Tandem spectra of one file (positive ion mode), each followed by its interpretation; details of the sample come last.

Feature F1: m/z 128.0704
55.0544 (245, C4H7+ loss of C2H3NO2), 55.8084 (234), 57.2644 (231), 82.0652 (958, C5H8N+ loss of CH2O2), 85.6344 (243), 94.5389 (264), 128.0709 (999, C6H10NO2+ precursor)
Annotation: Ion formula C6H10NO2+; adduct and structure open. Eluted at 837 s. Energy setting: 50.
Possible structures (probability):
- O=C(O)C1=NCCCC1 as [M+H]+, p=31%
- Isoguvacine, O=C(O)C1=CCNCC1 as [M+H]+, p=7%
- O=C(O)C1CCC(O)CN1 as [M+H-H2O]+, p=4%
- 4-Methylene-proline, C=C1CNC(C(=O)O)C1 as [M+H]+, p=4%
- none of these, p=54%

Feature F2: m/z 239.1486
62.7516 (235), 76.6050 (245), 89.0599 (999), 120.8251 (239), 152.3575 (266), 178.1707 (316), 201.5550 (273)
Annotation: Ion formula C10H23O6+; adduct and structure open. This scan alone may not settle the call. Some main peaks are unassigned, so the spectrum may be mixed. Eluted at 837 s. Energy setting: 50.

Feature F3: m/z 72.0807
50.6533 (74), 53.7289 (84), 55.0543 (352, C4H7+ loss of NH3), 56.0553 (78), 72.0807 (999, C4H10N+ precursor)
Annotation: Ion formula C4H10N+; adduct and structure open. This scan alone may not settle the call. Eluted at 837 s. Energy setting: 50.

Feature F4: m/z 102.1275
58.0652 (76, C3H8N+ loss of C3H8), 66.9695 (49), 74.0966 (165, C4H12N+ loss of C2H4), 87.8701 (44), 102.1276 (999, C6H16N+ precursor)
Annotation: C6H16N+; most likely C6H15N as [M+H]+. No structure assigned. Likely class: Organonitrogen compounds. Eluted at 837 s. Energy setting: 50.
Possible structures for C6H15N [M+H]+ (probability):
- Triethylamine, CCN(CC)CC, p=42%
- hexylamine, CCCCCCN, p=17%
- none of these, p=41%

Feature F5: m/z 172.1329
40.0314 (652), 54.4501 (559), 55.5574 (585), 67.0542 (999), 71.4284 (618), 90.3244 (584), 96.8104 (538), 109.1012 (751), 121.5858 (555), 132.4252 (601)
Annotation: Ion formula C9H18NO2+; adduct and structure open. Some main peaks are unassigned, so the spectrum may be mixed. Eluted at 837 s. Energy setting: 50.

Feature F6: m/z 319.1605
70.0897 (261), 72.0425 (261), 84.0810 (999, C5H10N+), 130.0858 (359, C6H12NO2+), 135.9407 (267), 158.1335 (280), 245.0532 (289)
Annotation: C12H23N4O6+; most likely C12H22N4O6 as [M+H]+. No structure assigned. This scan alone may not settle the call. Eluted at 838 s. Energy setting: 50.
Possible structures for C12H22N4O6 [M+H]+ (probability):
- glycylaspartyllysine, NCCCCC(NC(=O)C(CC(=O)O)NC(=O)CN)C(=O)O, p=8%
- aspartylglycyllysine, NCCCCC(NC(=O)CNC(=O)C(N)CC(=O)O)C(=O)O, p=4%
- none of these, p=88%

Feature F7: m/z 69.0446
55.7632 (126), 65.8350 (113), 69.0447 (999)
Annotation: Ion formula C3H5N2+; adduct and structure open. Possibly formed in the source. Eluted at 838 s. Energy setting: 50.

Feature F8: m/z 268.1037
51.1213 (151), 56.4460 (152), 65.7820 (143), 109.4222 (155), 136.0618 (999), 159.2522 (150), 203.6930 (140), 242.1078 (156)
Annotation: Ion formula C10H14N5O4+; adduct and structure open. This scan alone may not settle the call. Some main peaks are unassigned, so the spectrum may be mixed. Eluted at 838 s. Energy setting: 50.

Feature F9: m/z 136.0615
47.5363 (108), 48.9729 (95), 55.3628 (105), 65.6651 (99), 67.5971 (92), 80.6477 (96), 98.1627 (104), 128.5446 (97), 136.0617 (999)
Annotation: Ion formula C5H6N5+; adduct and structure open. This scan alone may not settle the call. Eluted at 838 s. Energy setting: 50.

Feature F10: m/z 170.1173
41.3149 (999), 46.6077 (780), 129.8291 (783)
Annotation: Ion formula C9H16NO2+; adduct and structure open. This scan alone may not settle the call. Some main peaks are unassigned, so the spectrum may be mixed. Eluted at 838 s. Energy setting: 50.

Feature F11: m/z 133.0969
45.4474 (48), 61.7076 (53), 70.0651 (999, C4H8N+ loss of CH5NO2), 87.0997 (77), 116.0705 (305, C5H10NO2+ loss of NH3)
Annotation: [M+H]+ of C5H12N2O2, probably Ornithine, NCCCC(N)C(=O)O. Likely class: Carboxylic acids and derivatives. Eluted at 838 s. Energy setting: 50.
Possible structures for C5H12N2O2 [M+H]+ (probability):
- Ornithine, NCCCC(N)C(=O)O, p=83%
- none of these, p=17%

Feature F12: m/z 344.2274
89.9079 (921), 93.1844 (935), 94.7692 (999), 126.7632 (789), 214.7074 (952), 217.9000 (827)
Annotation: Ion formula probably C14H34NO8+. This scan alone may not settle the call. Some main peaks are unassigned, so the spectrum may be mixed. Eluted at 838 s. Energy setting: 50.

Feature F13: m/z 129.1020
49.4746 (195), 84.0808 (342, C5H10N+ loss of CH3NO), 112.0998 (471), 129.1023 (999, C6H13N2O+ precursor)
Annotation: C6H13N2O+; most likely C6H12N2O as [M+H]+. No structure assigned. Eluted at 839 s. Energy setting: 50.
Possible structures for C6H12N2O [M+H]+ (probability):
- NC1CCCCNC1=O, p=10%
- none of these, p=90%

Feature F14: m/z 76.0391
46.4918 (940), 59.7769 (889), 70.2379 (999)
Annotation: Ion formula probably C2H6NO2+. This scan alone may not settle the call. Some main peaks are unassigned, so the spectrum may be mixed. Eluted at 839 s. Energy setting: 50.

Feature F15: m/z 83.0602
42.0338 (999, C2H4N+ loss of C2H3N), 42.2003 (30), 50.0219 (29), 69.2166 (33), 83.0604 (219, C4H7N2+ precursor)
Annotation: Ion formula C4H7N2+; adduct and structure open. This scan alone may not settle the call. Eluted at 839 s. Energy setting: 50.

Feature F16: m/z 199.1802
54.5586 (198), 74.0965 (999, C4H12N+), 100.8650 (233), 133.4711 (232), 159.6588 (205)
Annotation: C11H23N2O+; most likely C11H22N2O as [M+H]+. No structure assigned. This scan alone may not settle the call. Eluted at 839 s. Energy setting: 50.
Possible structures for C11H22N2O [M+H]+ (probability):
- 3-cyclohexyl-1,1-diethylurea, CCN(CC)C(=O)NC1CCCCC1, p=36%
- none of these, p=64%

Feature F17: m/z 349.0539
102.2324 (208), 137.0456 (999, C5H5N4O+), 194.7940 (195)
Annotation: [M+H]+ of C10H13N4O8P; best candidate, uncertain: Inosine-5'-monophosphate, O=c1nc[nH]c2c1ncn2C1OC(COP(=O)(O)O)C(O)C1O. This scan alone may not settle the call. Eluted at 839 s. Energy setting: 50.
Possible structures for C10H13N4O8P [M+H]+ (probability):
- Inosine-5'-monophosphate, O=c1nc[nH]c2c1ncn2C1OC(COP(=O)(O)O)C(O)C1O, p=56%
- O=P(O)(O)OCC1OC(n2cnc3nc(O)ncc32)C(O)C1O, p=5%
- inosine 3'-monophosphate, O=P(O)(O)OC1C(CO)OC(n2cnc3c(O)ncnc32)C1O, p=4%
- Inosine 2'-phosphate, O=c1nc[nH]c2c1ncn2C1OC(CO)C(O)C1OP(=O)(O)O, p=4%
- none of these, p=31%

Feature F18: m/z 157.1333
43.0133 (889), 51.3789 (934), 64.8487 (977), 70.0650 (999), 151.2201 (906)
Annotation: Ion formula C8H17N2O+; adduct and structure open. This scan alone may not settle the call. Some main peaks are unassigned, so the spectrum may be mixed. Eluted at 839 s. Energy setting: 50.

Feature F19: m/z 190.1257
73.0904 (533), 78.0009 (999, CH4NOS+), 87.0439 (584), 134.0639 (757, C5H12NOS+ loss of C4H8), 183.0070 (592), 190.1270 (694, C9H20NOS+ precursor)
Annotation: C9H20NOS+; most likely C9H19NOS as [M+H]+. No structure assigned. Eluted at 839 s. Energy setting: 50.
Possible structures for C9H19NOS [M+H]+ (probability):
- EPTC, CCCN(CCC)C(=O)SCC, p=14%
- none of these, p=86%

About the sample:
Species: Homo sapiens (uninfected)
Instrument: Thermo Orbitrap Exploris 240
Material: red blood cells
Time: 12 h
Health: uninfected
Treatment: vehicle (DMSO)
Run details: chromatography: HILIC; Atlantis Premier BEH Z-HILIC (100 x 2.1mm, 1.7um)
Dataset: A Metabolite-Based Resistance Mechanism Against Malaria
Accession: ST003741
